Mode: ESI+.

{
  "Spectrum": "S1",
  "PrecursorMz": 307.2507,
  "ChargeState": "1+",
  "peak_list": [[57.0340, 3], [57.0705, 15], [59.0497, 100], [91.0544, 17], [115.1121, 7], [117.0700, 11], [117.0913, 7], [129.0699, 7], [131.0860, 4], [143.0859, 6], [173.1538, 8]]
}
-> Low-mass fragments fit 115.1121 C7H15O+, 91.0544 C7H7+, 59.0497 C3H7O+, 57.0705 C4H9+. Observed at 4.6 min.

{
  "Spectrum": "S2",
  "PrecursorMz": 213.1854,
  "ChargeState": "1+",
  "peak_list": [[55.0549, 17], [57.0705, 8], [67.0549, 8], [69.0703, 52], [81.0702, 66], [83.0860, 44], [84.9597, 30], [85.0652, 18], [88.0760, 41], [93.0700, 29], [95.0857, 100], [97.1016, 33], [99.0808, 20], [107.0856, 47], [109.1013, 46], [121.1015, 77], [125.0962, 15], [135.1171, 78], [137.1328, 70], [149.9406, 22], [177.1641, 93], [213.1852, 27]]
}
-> Ion C13H25O2+, likely [M+H]+ of C13H24O2; structure open. Observed at 4.6 min.
Annotated peaks: m/z 55.0549 C4H7+; m/z 57.0705 C4H9+; m/z 67.0549 C5H7+; m/z 69.0703 C5H9+; m/z 81.0702 C6H9+; m/z 83.0860 C6H11+; m/z 85.0652 C5H9O+; m/z 93.0700 C7H9+; m/z 95.0857 C7H11+; m/z 97.1016 C7H13+; m/z 99.0808 C6H11O+; m/z 107.0856 C8H11+; m/z 109.1013 C8H13+; m/z 125.0962 C8H13O+; m/z 135.1171 C10H15+; m/z 137.1328 C10H17+; m/z 177.1641 C13H21+; m/z 213.1852 precursor

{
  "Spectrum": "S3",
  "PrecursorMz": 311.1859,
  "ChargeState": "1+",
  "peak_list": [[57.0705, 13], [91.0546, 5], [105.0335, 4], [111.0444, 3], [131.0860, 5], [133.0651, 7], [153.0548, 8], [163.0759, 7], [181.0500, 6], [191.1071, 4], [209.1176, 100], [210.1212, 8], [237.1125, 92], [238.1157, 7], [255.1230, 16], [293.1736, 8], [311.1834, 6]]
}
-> Ion C17H27O5+, likely [M+H]+ of C17H26O5; structure open. Observed at 4.6 min.
Annotated peaks: m/z 57.0705 C4H9+; m/z 91.0546 C7H7+; m/z 105.0335 C7H5O+; m/z 131.0860 C10H11+; m/z 133.0651 C9H9O+; m/z 153.0548 C8H9O3+; m/z 163.0759 C10H11O2+; m/z 181.0500 C9H9O4+; m/z 209.1176 C12H17O3+; m/z 237.1125 C13H17O4+; m/z 255.1230 C13H19O5+; m/z 311.1834 precursor

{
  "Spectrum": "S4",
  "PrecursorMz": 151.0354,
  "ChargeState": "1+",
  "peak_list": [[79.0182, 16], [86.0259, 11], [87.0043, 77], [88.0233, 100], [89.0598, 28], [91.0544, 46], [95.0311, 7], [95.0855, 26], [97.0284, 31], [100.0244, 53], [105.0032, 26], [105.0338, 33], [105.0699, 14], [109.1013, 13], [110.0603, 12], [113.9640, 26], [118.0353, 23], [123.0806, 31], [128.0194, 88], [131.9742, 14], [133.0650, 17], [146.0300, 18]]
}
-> No annotation. Observed at 4.6 min.

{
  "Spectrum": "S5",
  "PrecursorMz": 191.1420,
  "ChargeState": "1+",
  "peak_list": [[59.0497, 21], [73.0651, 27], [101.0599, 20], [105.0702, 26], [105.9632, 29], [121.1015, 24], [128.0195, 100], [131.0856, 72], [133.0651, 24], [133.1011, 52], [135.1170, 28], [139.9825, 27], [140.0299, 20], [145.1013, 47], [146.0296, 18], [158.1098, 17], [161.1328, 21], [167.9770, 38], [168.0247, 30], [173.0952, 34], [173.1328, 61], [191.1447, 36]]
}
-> Mass differences fit H2O to 173.1328, CH2O to 161.1328, C2H6O to 145.1013. Low-mass fragments fit 173.1328 C13H17+, 161.1328 C12H17+, 145.1013 C11H13+, 135.1170 C10H15+, 133.1011 C10H13+, 131.0856 C10H11+, 121.1015 C9H13+, 105.0702 C8H9+, 73.0651 C4H9O+, 59.0497 C3H7O+. Observed at 4.6 min.

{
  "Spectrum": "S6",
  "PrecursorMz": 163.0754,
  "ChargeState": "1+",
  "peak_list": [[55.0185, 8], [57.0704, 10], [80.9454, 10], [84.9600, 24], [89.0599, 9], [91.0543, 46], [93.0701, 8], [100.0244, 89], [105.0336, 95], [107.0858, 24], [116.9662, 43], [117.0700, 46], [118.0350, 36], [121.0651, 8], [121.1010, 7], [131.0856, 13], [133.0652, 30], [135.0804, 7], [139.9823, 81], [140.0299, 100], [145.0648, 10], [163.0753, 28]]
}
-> Tentative composition C10H11O2+. Observed at 4.6 min.

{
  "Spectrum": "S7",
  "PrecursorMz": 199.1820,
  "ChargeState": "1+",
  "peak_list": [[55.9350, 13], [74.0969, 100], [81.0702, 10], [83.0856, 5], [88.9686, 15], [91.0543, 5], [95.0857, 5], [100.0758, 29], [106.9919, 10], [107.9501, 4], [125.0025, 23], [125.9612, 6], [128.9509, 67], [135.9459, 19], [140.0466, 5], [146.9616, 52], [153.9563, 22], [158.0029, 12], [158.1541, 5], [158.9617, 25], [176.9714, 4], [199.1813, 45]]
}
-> Low-mass fragments fit 100.0758 C5H10NO+, 81.0702 C6H9+, 74.0969 C4H12N+. Observed at 4.6 min.

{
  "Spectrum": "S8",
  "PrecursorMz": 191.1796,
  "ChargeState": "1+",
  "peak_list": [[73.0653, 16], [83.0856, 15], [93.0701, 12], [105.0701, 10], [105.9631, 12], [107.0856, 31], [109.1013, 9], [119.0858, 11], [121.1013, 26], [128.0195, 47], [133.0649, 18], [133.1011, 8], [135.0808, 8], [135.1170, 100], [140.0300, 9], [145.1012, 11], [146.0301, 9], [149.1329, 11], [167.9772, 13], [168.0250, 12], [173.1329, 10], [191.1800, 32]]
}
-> Tentative composition C14H23+. Observed at 4.7 min.
Annotated peaks: m/z 83.0856 C6H11+; m/z 93.0701 C7H9+; m/z 105.0701 C8H9+; m/z 107.0856 C8H11+; m/z 109.1013 C8H13+; m/z 119.0858 C9H11+; m/z 121.1013 C9H13+; m/z 133.1011 C10H13+; m/z 135.1170 C10H15+; m/z 149.1329 C11H17+; m/z 191.1800 precursor

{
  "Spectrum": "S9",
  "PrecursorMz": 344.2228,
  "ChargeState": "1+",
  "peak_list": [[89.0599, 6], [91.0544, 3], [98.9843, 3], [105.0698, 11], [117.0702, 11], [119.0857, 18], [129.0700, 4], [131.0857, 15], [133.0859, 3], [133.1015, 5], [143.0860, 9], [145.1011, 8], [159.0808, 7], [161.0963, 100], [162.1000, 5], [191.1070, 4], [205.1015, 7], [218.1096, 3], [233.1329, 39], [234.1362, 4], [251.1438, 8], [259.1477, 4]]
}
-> Tentative composition C21H30NO3+. Observed at 4.7 min.
Annotated peaks: m/z 105.0698 C8H9+; m/z 117.0702 C9H9+; m/z 119.0857 C9H11+; m/z 131.0857 C10H11+; m/z 133.1015 C10H13+; m/z 143.0860 C11H11+; m/z 145.1011 C11H13+; m/z 159.0808 C11H11O+; m/z 161.0963 C11H13O+; m/z 191.1070 C12H15O2+; m/z 233.1329 C18H17+; m/z 251.1438 C18H19O+

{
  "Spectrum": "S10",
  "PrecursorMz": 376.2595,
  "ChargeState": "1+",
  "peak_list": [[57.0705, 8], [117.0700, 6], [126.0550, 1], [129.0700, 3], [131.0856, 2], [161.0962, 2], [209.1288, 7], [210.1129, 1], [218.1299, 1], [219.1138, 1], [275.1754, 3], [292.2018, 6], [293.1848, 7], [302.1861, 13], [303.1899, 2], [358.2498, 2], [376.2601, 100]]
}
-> Likely CC(C)(C)C(=O)Nc1cc(NC(=O)C(C)(C)C)cc(NC(=O)C(C)(C)C)c1 (C21H33N3O3, [M+H]+). Observed at 4.7 min.
Ranked candidates for C21H33N3O3 [M+H]+: CC(C)(C)C(=O)Nc1cc(NC(=O)C(C)(C)C)cc(NC(=O)C(C)(C)C)c1 0.74; not listed 0.26
Annotated peaks: m/z 57.0705 C4H9+ from *C(C)(C)C; m/z 117.0700 C9H9+; m/z 126.0550 C6H8NO2+; m/z 129.0700 C10H9+; m/z 131.0856 C10H11+; m/z 161.0962 C11H13O+; m/z 209.1288 C11H17N2O2+; m/z 210.1129 C11H16NO3+; m/z 218.1299 C12H16N3O+; m/z 219.1138 C12H15N2O2+; m/z 275.1754 C16H23N2O2+ from *c1cc(NC(=O)C(C)(C)C)cc(NC(=O)C(C)(C)C)c1; m/z 292.2018 C16H26N3O2+ from *Nc1cc(NC(=O)C(C)(C)C)cc(NC(=O)C(C)(C)C)c1; m/z 302.1861 C17H24N3O2+; m/z 358.2498 C21H32N3O2+; m/z 376.2601 precursor

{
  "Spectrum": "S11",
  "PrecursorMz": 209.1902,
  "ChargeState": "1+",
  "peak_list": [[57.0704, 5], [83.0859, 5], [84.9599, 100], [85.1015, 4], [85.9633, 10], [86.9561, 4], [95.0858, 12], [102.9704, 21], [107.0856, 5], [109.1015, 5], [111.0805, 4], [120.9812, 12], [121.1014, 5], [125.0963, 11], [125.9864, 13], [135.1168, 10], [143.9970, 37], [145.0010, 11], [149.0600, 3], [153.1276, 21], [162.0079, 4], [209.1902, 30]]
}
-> The ion is C14H25O+. Some main peaks are unassigned, so the spectrum may be mixed. Observed at 4.7 min.

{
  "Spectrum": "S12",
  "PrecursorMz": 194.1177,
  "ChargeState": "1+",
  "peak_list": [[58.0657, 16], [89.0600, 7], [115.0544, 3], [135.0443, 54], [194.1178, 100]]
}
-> Tentatively (4-carboxyphenyl)methyl-trimethylazanium, C[N+](C)(C)Cc1ccc(C(=O)O)cc1 (C11H16NO2, [M]+). Observed at 4.7 min.
Ranked candidates for C11H16NO2 [M]+: (4-carboxyphenyl)methyl-trimethylazanium, C[N+](C)(C)Cc1ccc(C(=O)O)cc1 0.55; (3-carboxyphenyl)methyl-trimethylazanium, C[N+](C)(C)Cc1cccc(C(=O)O)c1 0.06; not listed 0.39
Annotated peaks: m/z 58.0657 C3H8N+; m/z 115.0544 C9H7+; m/z 135.0443 C8H7O2+; m/z 194.1178 precursor

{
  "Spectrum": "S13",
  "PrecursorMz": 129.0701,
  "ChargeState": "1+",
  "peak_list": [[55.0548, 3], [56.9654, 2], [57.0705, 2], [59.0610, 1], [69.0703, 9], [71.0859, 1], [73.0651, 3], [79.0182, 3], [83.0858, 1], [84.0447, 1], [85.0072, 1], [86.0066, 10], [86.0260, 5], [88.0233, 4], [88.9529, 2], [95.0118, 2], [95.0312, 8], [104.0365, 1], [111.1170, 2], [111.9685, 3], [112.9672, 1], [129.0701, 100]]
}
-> Tentative composition C10H9+. Observed at 4.7 min.

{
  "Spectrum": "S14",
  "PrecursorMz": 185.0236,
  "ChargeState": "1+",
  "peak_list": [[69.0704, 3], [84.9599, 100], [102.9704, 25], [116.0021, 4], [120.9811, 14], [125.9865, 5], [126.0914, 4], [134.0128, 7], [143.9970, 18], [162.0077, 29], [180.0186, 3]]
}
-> Reads as calcium adduct ion (CaC5H9N2O3+). Observed at 4.7 min.

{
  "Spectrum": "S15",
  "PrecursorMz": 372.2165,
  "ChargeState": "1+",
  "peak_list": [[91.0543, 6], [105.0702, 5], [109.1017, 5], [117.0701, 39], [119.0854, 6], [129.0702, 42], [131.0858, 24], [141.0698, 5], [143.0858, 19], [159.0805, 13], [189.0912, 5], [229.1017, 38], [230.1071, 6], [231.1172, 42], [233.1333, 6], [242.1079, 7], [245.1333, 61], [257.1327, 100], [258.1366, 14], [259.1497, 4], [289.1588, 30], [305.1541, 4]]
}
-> Tentative composition C22H30NO4+. Observed at 4.7 min.
Annotated peaks: m/z 91.0543 C7H7+; m/z 105.0702 C8H9+; m/z 109.1017 C8H13+; m/z 117.0701 C9H9+; m/z 119.0854 C9H11+; m/z 129.0702 C10H9+; m/z 131.0858 C10H11+; m/z 141.0698 C11H9+; m/z 143.0858 C11H11+; m/z 159.0805 C11H11O+; m/z 189.0912 C12H13O2+; m/z 245.1333 C19H17+; m/z 257.1327 C20H17+; m/z 259.1497 C20H19+; m/z 289.1588 C21H21O+; m/z 305.1541 C21H21O2+

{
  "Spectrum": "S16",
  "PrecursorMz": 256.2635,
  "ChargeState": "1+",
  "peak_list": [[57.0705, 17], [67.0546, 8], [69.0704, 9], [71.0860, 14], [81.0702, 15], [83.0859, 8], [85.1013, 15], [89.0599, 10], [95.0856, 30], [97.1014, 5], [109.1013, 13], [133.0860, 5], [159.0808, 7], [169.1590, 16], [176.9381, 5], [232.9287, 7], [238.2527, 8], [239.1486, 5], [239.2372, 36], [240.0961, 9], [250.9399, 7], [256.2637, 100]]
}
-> Ion C16H34NO+, likely [M+H]+ of C16H33NO; structure open. Observed at 4.7 min.
Ranked candidates for C16H33NO [M+H]+: 1-aminohexadecan-6-one, CCCCCCCCCCC(=O)CCCCCN 0.15; 2-aminohexadecan-6-one, CCCCCCCCCCC(=O)CCCC(C)N 0.05; not listed 0.80
Annotated peaks: m/z 57.0705 C4H9+; m/z 67.0546 C5H7+; m/z 69.0704 C5H9+; m/z 71.0860 C5H11+; m/z 81.0702 C6H9+; m/z 83.0859 C6H11+; m/z 85.1013 C6H13+; m/z 95.0856 C7H11+; m/z 97.1014 C7H13+; m/z 109.1013 C8H13+; m/z 169.1590 C11H21O+; m/z 238.2527 C16H32N+; m/z 239.2372 C16H31O+; m/z 256.2637 precursor

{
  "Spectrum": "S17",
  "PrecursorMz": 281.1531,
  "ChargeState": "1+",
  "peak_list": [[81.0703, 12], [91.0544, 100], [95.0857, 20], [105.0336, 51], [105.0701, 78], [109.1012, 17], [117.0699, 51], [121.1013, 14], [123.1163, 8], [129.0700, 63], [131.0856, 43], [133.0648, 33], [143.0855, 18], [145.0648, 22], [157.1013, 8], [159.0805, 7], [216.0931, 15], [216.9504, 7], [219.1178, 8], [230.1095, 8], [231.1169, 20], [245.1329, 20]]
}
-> Ion C19H21O2+, likely [M+H]+ of C19H20O2; structure open. Observed at 4.8 min.
Annotated peaks: m/z 81.0703 C6H9+; m/z 91.0544 C7H7+; m/z 95.0857 C7H11+; m/z 105.0336 C7H5O+; m/z 105.0701 C8H9+; m/z 109.1012 C8H13+; m/z 117.0699 C9H9+; m/z 121.1013 C9H13+; m/z 123.1163 C9H15+; m/z 129.0700 C10H9+; m/z 131.0856 C10H11+; m/z 133.0648 C9H9O+; m/z 143.0855 C11H11+; m/z 145.0648 C10H9O+; m/z 157.1013 C12H13+; m/z 159.0805 C11H11O+; m/z 216.0931 C17H12+•; m/z 219.1178 C17H15+; m/z 231.1169 C18H15+; m/z 245.1329 C19H17+

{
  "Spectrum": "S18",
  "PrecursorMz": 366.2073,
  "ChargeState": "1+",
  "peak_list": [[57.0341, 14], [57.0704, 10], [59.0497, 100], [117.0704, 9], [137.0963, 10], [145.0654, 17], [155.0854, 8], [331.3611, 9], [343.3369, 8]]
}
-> Ranked ion formulas (unconfirmed): C23H28NO3+ 0.81. Under C23H28NO3+: peaks explained: 155.0854 C12H11+, 145.0654 C10H9O+, 137.0963 C9H13O+, 117.0704 C9H9+, 59.0497 C3H7O+, 57.0704 C4H9+, 57.0341 C3H5O+. Observed at 4.8 min.

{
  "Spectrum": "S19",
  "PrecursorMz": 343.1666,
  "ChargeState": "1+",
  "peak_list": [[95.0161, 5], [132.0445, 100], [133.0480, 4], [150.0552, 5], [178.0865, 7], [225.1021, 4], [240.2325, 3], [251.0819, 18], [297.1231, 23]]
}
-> Tentatively CCOC(=O)Nc1ccccc1Cc1ccccc1NC(=O)OCC or a related isomer (C19H22N2O4, [M+H]+). Likely class: Benzene and substituted derivatives. Observed at 4.8 min.
Ranked candidates for C19H22N2O4 [M+H]+: CCOC(=O)Nc1ccccc1Cc1ccccc1NC(=O)OCC 0.32; CCOC(=O)Nc1ccc(Cc2ccc(NC(=O)OCC)cc2)cc1 0.26; CCOC(=O)Nc1ccc(Cc2ccccc2NC(=O)OCC)cc1 0.06; not listed 0.36
Annotated peaks: m/z 132.0445 C8H6NO+; m/z 150.0552 C8H8NO2+; m/z 178.0865 C10H12NO2+; m/z 297.1231 C17H17N2O3+

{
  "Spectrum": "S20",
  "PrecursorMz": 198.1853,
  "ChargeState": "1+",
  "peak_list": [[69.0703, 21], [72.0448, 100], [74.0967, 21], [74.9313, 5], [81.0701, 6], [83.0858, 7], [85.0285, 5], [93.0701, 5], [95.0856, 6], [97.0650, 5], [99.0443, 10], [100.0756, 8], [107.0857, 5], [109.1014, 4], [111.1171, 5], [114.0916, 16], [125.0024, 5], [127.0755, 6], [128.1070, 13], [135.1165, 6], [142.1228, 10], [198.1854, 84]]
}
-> Ion C12H24NO+, likely [M+H]+ of C12H23NO; structure open. Observed at 4.8 min.
Annotated peaks: m/z 69.0703 C5H9+; m/z 72.0448 C3H6NO+; m/z 74.0967 C4H12N+; m/z 81.0701 C6H9+; m/z 83.0858 C6H11+; m/z 93.0701 C7H9+; m/z 95.0856 C7H11+; m/z 97.0650 C6H9O+; m/z 100.0756 C5H10NO+; m/z 107.0857 C8H11+; m/z 109.1014 C8H13+; m/z 111.1171 C8H15+; m/z 114.0916 C6H12NO+; m/z 128.1070 C7H14NO+; m/z 135.1165 C10H15+; m/z 142.1228 C8H16NO+; m/z 198.1854 precursor

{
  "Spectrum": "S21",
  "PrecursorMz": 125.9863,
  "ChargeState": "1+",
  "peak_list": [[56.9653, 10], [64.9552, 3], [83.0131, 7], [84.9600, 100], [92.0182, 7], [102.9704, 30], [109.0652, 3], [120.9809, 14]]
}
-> Reads as calcium adduct ion (CaC3H4NO2+). Observed at 4.8 min.

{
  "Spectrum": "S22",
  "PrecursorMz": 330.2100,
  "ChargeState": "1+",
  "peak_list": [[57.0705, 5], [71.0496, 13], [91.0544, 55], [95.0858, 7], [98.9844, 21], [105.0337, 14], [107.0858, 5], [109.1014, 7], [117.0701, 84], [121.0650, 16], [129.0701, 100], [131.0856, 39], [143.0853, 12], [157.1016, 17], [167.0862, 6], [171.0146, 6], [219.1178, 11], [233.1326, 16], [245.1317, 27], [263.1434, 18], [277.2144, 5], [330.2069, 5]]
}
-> Ranked ion formulas (unconfirmed): C17H32NO3S+ 0.57. Top candidate: [M+H]+ of C17H31NO3S. Under C17H32NO3S+: main product ions: 167.0862 C13H11+, 157.1016 C12H13+, 143.0853 C11H11+, 131.0856 C10H11+, 129.0701 C10H9+, 121.0650 C8H9O+, 117.0701 C9H9+, 109.1014 C8H13+, 107.0858 C8H11+, 105.0337 C7H5O+, 95.0858 C7H11+, 91.0544 C7H7+, 71.0496 C4H7O+, 57.0705 C4H9+. Observed at 4.8 min.

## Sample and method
Sample origin: Homo sapiens
MS platform: Q Exactive
Study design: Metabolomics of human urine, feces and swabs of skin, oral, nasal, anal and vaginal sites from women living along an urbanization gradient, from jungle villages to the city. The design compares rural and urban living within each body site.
Run type: standard
Material: standard mix of compounds
Method: C18 positive ESI, Q Exactive
Project: Amerindians UrbanizationGradient
